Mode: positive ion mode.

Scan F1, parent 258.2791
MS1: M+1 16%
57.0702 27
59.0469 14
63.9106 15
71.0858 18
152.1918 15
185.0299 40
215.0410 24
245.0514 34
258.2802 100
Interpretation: Best ion formula, uncertain: C16H36NO+. It comes off at 596 s. Energy setting: 35.

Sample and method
Organism or sample type: Vibrio cholerae
Acquired on: Thermo Fusion Orbitrap
Study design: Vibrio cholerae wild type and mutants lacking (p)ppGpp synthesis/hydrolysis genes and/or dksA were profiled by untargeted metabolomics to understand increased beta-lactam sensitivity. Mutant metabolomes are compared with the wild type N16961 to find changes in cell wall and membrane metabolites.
Strain: N16961 background
Material: bacterial cells
Method: rp pos
This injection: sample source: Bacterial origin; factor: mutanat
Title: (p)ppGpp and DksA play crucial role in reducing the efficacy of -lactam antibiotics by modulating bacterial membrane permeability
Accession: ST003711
